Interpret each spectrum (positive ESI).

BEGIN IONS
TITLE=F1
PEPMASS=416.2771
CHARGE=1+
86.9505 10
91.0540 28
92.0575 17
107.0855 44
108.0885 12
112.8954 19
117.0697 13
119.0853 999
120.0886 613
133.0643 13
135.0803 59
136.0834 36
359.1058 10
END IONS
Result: Low-mass fragments fit 135.0803 C9H11O+, 119.0853 C9H11+. Formula: undetermined. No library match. tR 0.5 min.

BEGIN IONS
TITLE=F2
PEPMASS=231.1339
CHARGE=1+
85.9630 36
86.0599 288 C4H8NO+
87.8973 40
93.0970 40
114.0546 176 C5H8NO2+
118.0860 999 C5H12NO2+
135.0244 40
143.1221 41
159.9864 43
171.1373 42
171.9164 41
END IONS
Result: C10H19N2O4+; most likely C10H18N2O4 as [M+H]+. No structure assigned. Likely class: Carboxylic acids and derivatives. Confidence 0.79. tR 0.6 min.
Possible structures for C10H18N2O4 [M+H]+ (probability): Hydroxyprolyl-Valine, CC(C)C(NC(=O)C1CC(O)CN1)C(=O)O 18%; other 82%

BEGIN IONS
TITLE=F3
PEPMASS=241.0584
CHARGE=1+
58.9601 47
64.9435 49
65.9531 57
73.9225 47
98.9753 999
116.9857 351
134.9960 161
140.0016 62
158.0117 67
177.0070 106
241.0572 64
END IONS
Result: The ion is C8H14KN2O4+. Another ion of the same compound would help confirm this. Some main peaks are unassigned, so the spectrum may be mixed. tR 1.1 min.

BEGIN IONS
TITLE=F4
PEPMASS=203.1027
84.0809 25
86.0599 999 C4H8NO+
90.0548 543 C3H8NO2+
95.8563 20
103.9454 21
112.1120 40
114.0548 715 C5H8NO2+ loss of C3H7NO2
140.0495 20
161.0917 58 C6H13N2O3+ loss of C2H2O
162.0755 23
196.1845 24
END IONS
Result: [M+H]+ of C8H14N2O4; a weak lead is 2-[[(2S)-2-acetamidopropanoyl]amino]propanoic acid, CC(=O)NC(C)C(=O)NC(C)C(=O)O or something close to it. Likely class: Carboxylic acids and derivatives. Confidence 0.51. tR 1.1 min.
Possible structures for C8H14N2O4 [M+H]+ (probability): 2-[[(2S)-2-acetamidopropanoyl]amino]propanoic acid, CC(=O)NC(C)C(=O)NC(C)C(=O)O 51%; other 49%

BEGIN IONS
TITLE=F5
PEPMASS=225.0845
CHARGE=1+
93.1159 51
101.9497 52
112.0367 186 C3H7NNaO2+
138.0658 62
154.0471 647 C5H9NNaO3+ loss of C3H5NO
199.1817 49
206.1072 47
225.0840 999 C8H14N2NaO4+ precursor
END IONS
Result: Tentative composition C8H14N2NaO4+. Confidence 0.52. tR 1.2 min.

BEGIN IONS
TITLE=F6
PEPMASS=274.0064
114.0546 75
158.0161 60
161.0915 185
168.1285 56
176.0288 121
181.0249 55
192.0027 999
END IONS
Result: Neutral losses: H3PO4 to 176.0288. Formula: undetermined. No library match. tR 1.2 min.

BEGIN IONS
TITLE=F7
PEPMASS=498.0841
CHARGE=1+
112.8957 42
176.0289 655 C4H9ClF2NO2+
192.0027 999
329.0682 347
345.0422 561 C17H14Cl2F3+
352.2419 43
386.0357 40
414.8679 40
479.1364 53
END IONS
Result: Tentative composition C24H21Cl2F3NO3+. Confidence 0.57. tR 1.2 min.
Possible structures for C24H20Cl2F3NO3 [M+H]+ (probability): CCOC(=O)c1cccc(-c2ccc(C(C)C(O)(c3ccnc(Cl)c3)C(F)(F)F)c(Cl)c2)c1 14%; CC(=O)Cc1ccc(Oc2ccc(C(C)C(O)(c3ccnc(Cl)c3)C(F)(F)F)c(Cl)c2)cc1 5%; CC(c1ccc(-c2ccc(CCC(=O)O)cc2)cc1Cl)C(O)(c1ccnc(Cl)c1)C(F)(F)F 3%; other 78%

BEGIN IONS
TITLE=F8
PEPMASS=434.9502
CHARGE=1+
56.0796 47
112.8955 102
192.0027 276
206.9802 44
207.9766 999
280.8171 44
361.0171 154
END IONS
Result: Reads as inorganic or metal-containing ion. Confidence 0.65. tR 1.3 min.

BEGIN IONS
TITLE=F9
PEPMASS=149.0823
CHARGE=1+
50.0566 55
81.0446 293 C4H5N2+ loss of C3H4N2
92.0563 50
107.0601 188 C6H7N2+ loss of CH2N2
111.8466 50
122.0710 165 C6H8N3+ loss of HCN
149.0818 999 C7H9N4+ precursor
END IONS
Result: C7H9N4+; most likely C7H8N4 as [M+H]+. No structure assigned. Confidence 0.84. tR 1.9 min.

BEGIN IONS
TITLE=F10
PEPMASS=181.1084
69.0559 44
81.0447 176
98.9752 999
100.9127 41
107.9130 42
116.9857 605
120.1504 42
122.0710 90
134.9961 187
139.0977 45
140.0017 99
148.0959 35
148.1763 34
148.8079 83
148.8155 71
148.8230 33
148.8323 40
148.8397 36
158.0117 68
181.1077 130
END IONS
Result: Tentative composition C8H13N4O+. The call may need more than this one scan. Some main peaks are unassigned, so the spectrum may be mixed. tR 1.9 min.

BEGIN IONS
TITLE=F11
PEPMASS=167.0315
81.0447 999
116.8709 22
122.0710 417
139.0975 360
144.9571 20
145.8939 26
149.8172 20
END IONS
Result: Tentative composition C6H8NaO4+. Some main peaks are unassigned, so the spectrum may be mixed. tR 3.0 min.

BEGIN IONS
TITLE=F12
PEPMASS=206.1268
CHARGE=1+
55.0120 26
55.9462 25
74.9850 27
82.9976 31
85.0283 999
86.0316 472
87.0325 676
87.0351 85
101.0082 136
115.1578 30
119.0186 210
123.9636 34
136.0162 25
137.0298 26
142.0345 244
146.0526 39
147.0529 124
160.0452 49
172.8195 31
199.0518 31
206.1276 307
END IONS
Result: Neutral losses: C3H9N to 147.0529. Formula: undetermined. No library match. tR 3.1 min.

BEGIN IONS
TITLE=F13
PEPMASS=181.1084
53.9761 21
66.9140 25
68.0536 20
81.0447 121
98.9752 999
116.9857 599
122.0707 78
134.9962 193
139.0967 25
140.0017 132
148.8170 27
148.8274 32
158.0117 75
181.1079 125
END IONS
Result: Tentative composition C8H13N4O+. The call may need more than this one scan. Some main peaks are unassigned, so the spectrum may be mixed. tR 3.2 min.

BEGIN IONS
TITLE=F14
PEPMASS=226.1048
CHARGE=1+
51.0216 41
98.9342 47
102.9679 147
107.0099 76 C4H4NaO2+
143.9942 65
164.8521 53
167.0309 999 C6H8NaO4+ loss of C3H9N
208.0582 71
226.1036 71 C9H17NNaO4+ precursor
END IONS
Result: [M+Na]+ of C9H17NO4; best candidate, uncertain: Acetylcarnitine, CC(=O)OC(CC(=O)O)C[N+](C)(C)C. Confidence 0.65. tR 3.5 min.
Possible structures (probability): Acetylcarnitine, CC(=O)OC(CC(=O)O)C[N+](C)(C)C as [M+Na]+ 65%; (2-acetyloxy-1-carboxypropyl)-trimethylazanium, CC(=O)OC(C)C(C(=O)[O-])[N+](C)(C)C as [M+Na]+ 4%; other 31%

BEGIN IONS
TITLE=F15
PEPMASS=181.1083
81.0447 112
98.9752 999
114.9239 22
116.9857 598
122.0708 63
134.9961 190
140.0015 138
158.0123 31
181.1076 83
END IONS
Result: Low-mass fragments fit 122.0708 C6H8N3+, 81.0447 C4H5N2+. Formula: undetermined. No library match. tR 3.8 min.

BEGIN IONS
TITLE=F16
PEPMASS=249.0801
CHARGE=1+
78.9552 37
79.0804 41
81.0446 999 C4H5N2+
101.0406 38
112.8954 58
115.0627 47
121.8410 40
122.0710 635 C6H8N3+
224.9482 39
232.0542 48 C11H10N3OS+ loss of NH3
233.1970 42
233.9622 43
249.0795 87 C11H13N4OS+ precursor
END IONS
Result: C11H13N4OS+; most likely C11H13N4OS as [M]+. No structure assigned. Confidence 0.89. tR 3.8 min.
Possible structures for C11H13N4OS [M]+ (probability): Cc1ncc(C[n+]2csc(C=O)c2C)c(N)n1 (in silico) 21%; other 79%

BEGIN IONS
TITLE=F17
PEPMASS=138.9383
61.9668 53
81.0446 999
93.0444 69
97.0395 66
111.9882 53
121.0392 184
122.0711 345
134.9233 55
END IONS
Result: Formula: undetermined. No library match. tR 4.5 min.

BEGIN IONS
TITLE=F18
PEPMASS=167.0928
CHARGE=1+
81.0446 999 C4H5N2+ loss of C3H6N2O
87.9454 39
110.0081 41
122.0710 438 C6H8N3+ loss of CH3NO
139.0974 465 C6H11N4+ loss of CO
167.0921 517 C7H11N4O+ precursor
END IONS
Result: [M+H]+ of C7H10N4O; best candidate, uncertain: 4-amino-5-formamidomethyl-2-methylpyrimidine, Cc1ncc(CNC=O)c(N)n1. Likely class: Diazines. Confidence 0.65. tR 4.5 min.
Possible structures for C7H10N4O [M+H]+ (probability): 4-amino-5-formamidomethyl-2-methylpyrimidine, Cc1ncc(CNC=O)c(N)n1 65%; other 35%

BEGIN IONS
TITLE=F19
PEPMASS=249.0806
81.0446 999 C4H5N2+
91.8896 58
111.0283 65
112.8957 78
114.0149 58
122.0710 666 C6H8N3+
128.0159 63 C5H6NOS+
146.1208 77
165.0030 79
165.8593 61
224.8491 70
232.0532 97 C11H10N3OS+ loss of NH3
249.0801 64 C11H13N4OS+ precursor
END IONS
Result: C11H13N4OS+; most likely C11H13N4OS as [M]+. No structure assigned. Confidence 0.89. tR 4.8 min.
Possible structures for C11H13N4OS [M]+ (probability): Cc1ncc(C[n+]2csc(C=O)c2C)c(N)n1 (in silico) 21%; other 79%

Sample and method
MS platform: Thermo Fusion
Material: metabolite standards
Run type: standard
Method: positive ion mode
Project: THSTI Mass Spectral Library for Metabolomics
